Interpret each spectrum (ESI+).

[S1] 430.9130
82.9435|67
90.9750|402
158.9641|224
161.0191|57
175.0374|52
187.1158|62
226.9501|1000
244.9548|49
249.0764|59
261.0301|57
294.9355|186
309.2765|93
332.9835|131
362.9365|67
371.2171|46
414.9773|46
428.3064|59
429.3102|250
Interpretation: Likely inorganic or metal-containing ion. (p = 0.80). tR 14.2 min.

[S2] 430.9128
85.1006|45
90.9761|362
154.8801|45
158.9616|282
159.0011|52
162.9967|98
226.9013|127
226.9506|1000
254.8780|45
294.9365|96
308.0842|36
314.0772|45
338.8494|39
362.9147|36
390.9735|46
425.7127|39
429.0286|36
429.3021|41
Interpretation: Likely inorganic or metal-containing ion. (p = 0.80). tR 14.3 min.

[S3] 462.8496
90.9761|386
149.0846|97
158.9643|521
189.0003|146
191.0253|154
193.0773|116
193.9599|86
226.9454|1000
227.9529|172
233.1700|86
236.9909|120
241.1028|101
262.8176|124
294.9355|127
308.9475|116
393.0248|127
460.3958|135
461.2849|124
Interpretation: Likely inorganic or metal-containing ion. This scan alone may not settle the call. (p = 0.78). tR 14.3 min.

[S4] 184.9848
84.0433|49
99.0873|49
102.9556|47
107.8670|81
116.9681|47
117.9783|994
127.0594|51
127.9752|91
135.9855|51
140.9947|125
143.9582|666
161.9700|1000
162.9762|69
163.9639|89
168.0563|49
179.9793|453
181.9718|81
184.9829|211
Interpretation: Likely inorganic or metal-containing ion. (p = 0.80). tR 14.3 min.

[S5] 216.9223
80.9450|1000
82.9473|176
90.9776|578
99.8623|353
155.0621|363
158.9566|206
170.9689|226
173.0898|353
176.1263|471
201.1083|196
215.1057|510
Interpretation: Likely salt cluster ion: C2O2ClF3Na3+. This scan alone may not settle the call. (p = 0.95). tR 14.3 min.

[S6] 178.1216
82.0640|51 C5H8N+ (C6H8O lost)
91.0520|51
119.0480|218 C8H7O+ (C3H9N lost)
121.0749|48
137.1057|55
162.1024|64
171.9481|57
178.1218|1000 precursor
Interpretation: Ion C11H16NO+, likely [M+H]+ of C11H15NO; structure open. (p = 0.87). tR 14.3 min.

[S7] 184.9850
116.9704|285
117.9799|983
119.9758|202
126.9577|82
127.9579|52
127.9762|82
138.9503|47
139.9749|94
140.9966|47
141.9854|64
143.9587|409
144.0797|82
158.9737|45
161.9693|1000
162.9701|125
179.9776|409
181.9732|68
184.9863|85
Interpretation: Likely inorganic or metal-containing ion. (p = 0.80). tR 14.3 min.

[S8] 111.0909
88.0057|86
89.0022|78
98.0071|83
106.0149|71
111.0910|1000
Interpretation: Best ion formula, uncertain: C6H11N2+. This scan alone may not settle the call. tR 14.3 min.

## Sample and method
MS platform: maXis
Sample: run type: blank
Data set: CalTech murine model autism study
